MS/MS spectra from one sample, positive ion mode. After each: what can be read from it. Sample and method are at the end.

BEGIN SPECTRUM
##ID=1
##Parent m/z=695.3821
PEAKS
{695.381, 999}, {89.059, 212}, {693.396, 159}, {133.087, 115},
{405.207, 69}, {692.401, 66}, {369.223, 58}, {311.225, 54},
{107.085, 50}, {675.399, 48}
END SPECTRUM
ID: Ion formula probably C31H60NaO15+. This ion alone may not settle the call. RT 3.1 min.

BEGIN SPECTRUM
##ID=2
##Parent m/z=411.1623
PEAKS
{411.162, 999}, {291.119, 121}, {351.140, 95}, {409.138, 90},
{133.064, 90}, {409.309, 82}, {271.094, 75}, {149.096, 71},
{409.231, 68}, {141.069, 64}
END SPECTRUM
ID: Ion formula probably C18H28NaO9+. RT 3.1 min.

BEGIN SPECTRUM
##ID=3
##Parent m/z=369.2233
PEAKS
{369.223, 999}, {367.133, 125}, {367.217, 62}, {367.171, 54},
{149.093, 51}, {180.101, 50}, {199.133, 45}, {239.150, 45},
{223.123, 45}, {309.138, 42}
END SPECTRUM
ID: The ion is C18H34NaO6+. This ion alone may not settle the call. RT 3.1 min.

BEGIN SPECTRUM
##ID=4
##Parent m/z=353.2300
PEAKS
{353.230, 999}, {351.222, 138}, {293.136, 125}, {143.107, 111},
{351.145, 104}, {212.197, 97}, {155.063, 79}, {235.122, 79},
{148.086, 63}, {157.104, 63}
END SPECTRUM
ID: Low-mass fragments fit 148.086 C8H10N3+. RT 3.2 min.

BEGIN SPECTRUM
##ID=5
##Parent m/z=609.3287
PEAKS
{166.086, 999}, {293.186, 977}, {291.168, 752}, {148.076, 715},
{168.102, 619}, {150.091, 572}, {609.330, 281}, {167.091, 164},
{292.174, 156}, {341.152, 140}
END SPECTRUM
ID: Ion C33H45N4O7+, likely [M+H]+ of C33H44N4O7; structure open. Class: Tetrapyrroles and derivatives. RT 3.2 min.
Fragment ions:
- 609.330 C33H45N4O7+ (precursor)
- 341.152 C24H21O2+
- 293.186 C16H25N2O3+
- 291.168 C16H23N2O3+
- 166.086 C9H12NO2+
- 150.091 C9H12NO+
- 148.076 C9H10NO+
Ranked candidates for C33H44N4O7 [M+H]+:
- 10% CCC1=C(C)C(Cc2[nH]c(Cc3[nH]c(CC4NC(=O)C(C)=C4CCO)c(C)c3CCC(=O)O)c(CCC(=O)O)c2C)NC1=O
- 90% other

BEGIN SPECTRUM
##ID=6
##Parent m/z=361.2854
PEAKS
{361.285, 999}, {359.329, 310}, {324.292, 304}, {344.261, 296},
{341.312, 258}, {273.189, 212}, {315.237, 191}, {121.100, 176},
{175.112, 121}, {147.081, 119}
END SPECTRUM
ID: Low-mass fragments fit 121.100 C9H13+. RT 3.6 min.

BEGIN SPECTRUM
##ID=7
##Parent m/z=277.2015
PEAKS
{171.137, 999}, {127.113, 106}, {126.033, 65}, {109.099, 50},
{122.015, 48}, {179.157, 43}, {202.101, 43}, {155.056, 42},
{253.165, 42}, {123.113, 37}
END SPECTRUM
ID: Low-mass fragments fit 171.137 C10H19O2+. Ranked ion formulas (unconfirmed): C14H29O5+ (score 0.11, explains 25%). RT 3.6 min.

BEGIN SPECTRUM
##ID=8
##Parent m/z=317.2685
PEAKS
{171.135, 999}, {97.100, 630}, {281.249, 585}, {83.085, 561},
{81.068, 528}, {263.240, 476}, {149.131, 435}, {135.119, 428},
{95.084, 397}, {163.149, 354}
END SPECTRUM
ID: The ion is C18H37O4+. Much of the strong signal is not assigned to this ion. RT 3.7 min.

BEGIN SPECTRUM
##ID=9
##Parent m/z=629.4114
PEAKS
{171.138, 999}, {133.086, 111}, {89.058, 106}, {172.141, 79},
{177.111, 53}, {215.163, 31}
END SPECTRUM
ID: Tentatively CCCCCCCC(=O)OCCOCCOCCOCCOCCOCCOCCOCCOCCOCCOCCO (C30H60O13, [M+H]+). RT 3.8 min.
Fragment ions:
- 177.111 C8H17O4+
- 171.138 C10H19O2+
- 133.086 C6H13O3+
- 89.058 C4H9O2+
Ranked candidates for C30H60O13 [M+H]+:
- 68% CCCCCCCC(=O)OCCOCCOCCOCCOCCOCCOCCOCCOCCOCCOCCO
- 7% CCCCC(CC)C(=O)OCCOCCOCCOCCOCCOCCOCCOCCOCCOCCOCCO
- 25% other

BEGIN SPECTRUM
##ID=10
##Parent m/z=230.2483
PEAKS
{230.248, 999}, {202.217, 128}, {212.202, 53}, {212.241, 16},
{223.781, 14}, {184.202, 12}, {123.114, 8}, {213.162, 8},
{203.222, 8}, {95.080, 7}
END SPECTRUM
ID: Ion formula probably C14H32NO+. A better scan would help confirm this. RT 4.0 min.

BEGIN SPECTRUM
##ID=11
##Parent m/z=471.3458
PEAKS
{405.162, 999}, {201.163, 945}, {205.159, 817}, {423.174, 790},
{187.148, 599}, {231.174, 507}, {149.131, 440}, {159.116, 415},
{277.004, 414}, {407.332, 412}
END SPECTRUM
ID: The ion is C30H47O4+. RT 4.0 min.

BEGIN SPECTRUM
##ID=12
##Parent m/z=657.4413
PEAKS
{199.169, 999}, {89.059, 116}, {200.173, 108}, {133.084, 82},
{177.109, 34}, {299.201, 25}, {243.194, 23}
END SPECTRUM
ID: Tentatively CCCCCCCCCC(=O)OCCOCCOCCOCCOCCOCCOCCOCCOCCOCCOCCO or a related isomer (C32H64O13, [M+H]+). RT 4.5 min.
Fragment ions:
- 199.169 C12H23O2+
- 133.084 C6H13O3+
- 89.059 C4H9O2+
Ranked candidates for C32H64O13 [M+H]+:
- 43% CCCCCCCCCC(=O)OCCOCCOCCOCCOCCOCCOCCOCCOCCOCCOCCO
- 57% other

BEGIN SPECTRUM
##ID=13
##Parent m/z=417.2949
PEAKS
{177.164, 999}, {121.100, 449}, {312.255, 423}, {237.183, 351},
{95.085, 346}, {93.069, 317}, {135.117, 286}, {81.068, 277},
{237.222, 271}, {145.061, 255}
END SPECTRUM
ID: Ion formula probably C21H41N2O6+. A better scan would help confirm this. RT 4.5 min.

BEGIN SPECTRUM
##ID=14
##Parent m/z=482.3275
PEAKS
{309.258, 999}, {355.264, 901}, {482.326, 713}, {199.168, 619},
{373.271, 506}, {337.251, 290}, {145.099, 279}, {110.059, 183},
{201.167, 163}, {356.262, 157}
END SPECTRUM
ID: Low-mass fragments fit 110.059 C6H8NO+. RT 4.5 min.

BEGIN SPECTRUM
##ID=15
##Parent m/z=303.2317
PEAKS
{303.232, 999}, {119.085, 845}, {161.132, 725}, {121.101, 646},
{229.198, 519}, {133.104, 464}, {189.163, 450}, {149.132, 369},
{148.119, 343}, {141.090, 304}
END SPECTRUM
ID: The ion is C20H31O2+. RT 4.6 min.

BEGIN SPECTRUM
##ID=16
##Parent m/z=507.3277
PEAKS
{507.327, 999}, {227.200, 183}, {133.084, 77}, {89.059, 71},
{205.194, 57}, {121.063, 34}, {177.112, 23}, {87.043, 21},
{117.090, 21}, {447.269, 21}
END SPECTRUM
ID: Ion C27H48NaO7+, likely [M+Na]+ of C27H48O7; structure open. A better scan would help confirm this. RT 5.4 min.
Fragment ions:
- 507.327 C27H48NaO7+ (precursor)
- 447.269 C24H40NaO6+
- 227.200 C14H27O2+
- 205.194 C15H25+
- 121.063 C8H9O+
- 117.090 C6H13O2+
Ranked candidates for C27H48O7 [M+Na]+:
- 39% CCCCCCC(C)(C)c1ccc(OCCOCCOCCOCCOCCOCCO)cc1
- 3% CCC(C)CCC(CC)c1ccc(OCCOCCOCCOCCOCCOCCO)cc1
- 3% CCC(C)(C)CC(C)(C)c1ccc(OCCOCCOCCOCCOCCOCCO)cc1 (in silico)
- 55% other

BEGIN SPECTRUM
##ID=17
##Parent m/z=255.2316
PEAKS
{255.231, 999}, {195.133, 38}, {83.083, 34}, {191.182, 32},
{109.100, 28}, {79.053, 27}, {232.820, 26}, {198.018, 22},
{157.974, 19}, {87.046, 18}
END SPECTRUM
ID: Ion formula probably C16H31O2+. RT 6.0 min.

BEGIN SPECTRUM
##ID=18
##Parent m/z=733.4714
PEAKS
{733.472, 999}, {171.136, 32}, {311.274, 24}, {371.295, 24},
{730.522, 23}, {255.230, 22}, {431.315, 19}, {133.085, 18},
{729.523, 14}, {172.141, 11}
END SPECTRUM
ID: Low-mass fragments fit 133.085 C6H13O3+. Commonly read as 133.085 (polyethylene glycol unit), though other structures fit. RT 6.1 min.

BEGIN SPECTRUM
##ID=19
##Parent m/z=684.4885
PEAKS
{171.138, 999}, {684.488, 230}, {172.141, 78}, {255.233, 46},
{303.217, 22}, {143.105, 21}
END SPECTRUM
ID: Tentatively CCCCCCCC(=O)OCCOCCOCCOCCOCCOCCOCCOCCOCCOC(=O)CCCCCCC or a related isomer (C34H66O12, [M+NH4]+). A better scan would help confirm this. RT 6.1 min.
Fragment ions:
- 684.488 C34H70NO12+ (precursor)
- 171.138 C10H19O2+
Ranked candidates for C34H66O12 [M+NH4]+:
- 35% CCCCCCCC(=O)OCCOCCOCCOCCOCCOCCOCCOCCOCCOC(=O)CCCCCCC
- 29% CCCCCCCCCC(=O)OCCOCCOCCOCCOCCOCCOCCOCCOCCOC(=O)CCCCC
- 3% CCCCCCCC(=O)OCCOCCOCCOCCOCCOCCOCCOCCOCCOC(=O)C(CC)CCCC
- 33% other

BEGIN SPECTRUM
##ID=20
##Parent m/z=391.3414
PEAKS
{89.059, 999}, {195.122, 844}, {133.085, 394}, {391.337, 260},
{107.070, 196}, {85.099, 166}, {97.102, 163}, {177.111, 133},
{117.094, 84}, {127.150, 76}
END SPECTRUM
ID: Ion formula probably C22H47O5+. This spectrum alone may not be enough to confirm it. RT 6.4 min.
Fragment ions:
- 391.337 C22H47O5+ (precursor)
- 195.122 C8H19O5+
- 107.070 C4H11O3+
- 97.102 C7H13+
Ranked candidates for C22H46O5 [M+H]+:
- 28% 2-[2-[2-(2-tetradecoxyethoxy)ethoxy]ethoxy]ethanol, CCCCCCCCCCCCCCOCCOCCOCCOCCO
- 72% other

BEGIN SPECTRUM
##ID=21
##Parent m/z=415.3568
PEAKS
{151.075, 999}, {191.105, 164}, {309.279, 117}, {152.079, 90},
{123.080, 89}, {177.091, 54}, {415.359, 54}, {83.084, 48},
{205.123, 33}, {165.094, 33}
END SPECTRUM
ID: Ion formula probably C28H47O2+. This spectrum alone may not be enough to confirm it. RT 7.0 min.
Fragment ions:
- 415.359 C28H47O2+ (precursor)
- 151.075 C9H11O2+
- 123.080 C8H11O+

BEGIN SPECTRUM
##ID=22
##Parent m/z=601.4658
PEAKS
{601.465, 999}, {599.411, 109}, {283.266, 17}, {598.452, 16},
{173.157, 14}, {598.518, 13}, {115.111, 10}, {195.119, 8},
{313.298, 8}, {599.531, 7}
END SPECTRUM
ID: Low-mass fragments fit 115.111 C7H15O+. RT 7.8 min.

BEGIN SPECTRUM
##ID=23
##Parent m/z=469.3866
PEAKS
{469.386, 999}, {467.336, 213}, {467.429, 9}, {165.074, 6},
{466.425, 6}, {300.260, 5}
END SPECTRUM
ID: The ion is C26H54NaO5+. This ion alone may not settle the call. RT 7.9 min.

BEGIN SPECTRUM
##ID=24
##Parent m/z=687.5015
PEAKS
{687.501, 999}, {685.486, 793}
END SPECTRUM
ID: Ion C36H72NaO10+, likely [M+Na]+ of C36H72O10; structure open. RT 8.0 min.

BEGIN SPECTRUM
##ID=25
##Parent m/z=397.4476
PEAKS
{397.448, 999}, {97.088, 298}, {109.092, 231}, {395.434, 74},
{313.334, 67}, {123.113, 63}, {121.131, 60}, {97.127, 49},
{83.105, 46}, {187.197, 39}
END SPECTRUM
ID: Unknown. RT 8.6 min.

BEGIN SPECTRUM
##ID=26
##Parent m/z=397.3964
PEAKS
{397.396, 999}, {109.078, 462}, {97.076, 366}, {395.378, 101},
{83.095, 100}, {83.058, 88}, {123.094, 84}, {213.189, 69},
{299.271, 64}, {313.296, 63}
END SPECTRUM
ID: Low-mass fragments fit 97.076 C5H9N2+. RT 8.6 min.

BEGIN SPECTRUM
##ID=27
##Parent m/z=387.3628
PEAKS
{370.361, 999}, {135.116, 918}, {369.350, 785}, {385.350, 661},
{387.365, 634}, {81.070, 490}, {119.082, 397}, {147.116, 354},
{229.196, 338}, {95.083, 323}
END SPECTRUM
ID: Neutral losses: H2O to 369.350. Low-mass fragments fit 147.116 C11H15+, 135.116 C10H15+, 81.070 C6H9+. RT 9.1 min.

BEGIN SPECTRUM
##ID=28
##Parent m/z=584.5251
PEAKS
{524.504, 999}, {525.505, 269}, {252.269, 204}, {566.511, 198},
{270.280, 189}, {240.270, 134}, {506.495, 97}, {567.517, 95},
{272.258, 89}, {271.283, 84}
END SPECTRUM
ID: Ion C35H70NO5+, likely [M+H]+ of C35H69NO5; structure open. RT 9.3 min.

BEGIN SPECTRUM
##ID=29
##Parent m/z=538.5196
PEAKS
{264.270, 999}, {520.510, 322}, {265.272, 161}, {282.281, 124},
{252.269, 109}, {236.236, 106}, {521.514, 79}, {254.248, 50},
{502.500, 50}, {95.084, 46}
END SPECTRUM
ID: Ion formula probably C34H68NO3+. This spectrum alone may not be enough to confirm it. RT 9.4 min.

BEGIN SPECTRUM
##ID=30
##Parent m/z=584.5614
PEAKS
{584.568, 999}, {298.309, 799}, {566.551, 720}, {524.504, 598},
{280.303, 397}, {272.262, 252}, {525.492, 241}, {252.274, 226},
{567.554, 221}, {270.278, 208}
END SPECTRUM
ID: No confident match or formula. RT 9.4 min.

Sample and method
Organism: Homo sapiens
Acquired on: maXis
Sample metadata: material: feces (swab extract); extract: 90% ethanol-water
Study: AMG Veg 500 09222016
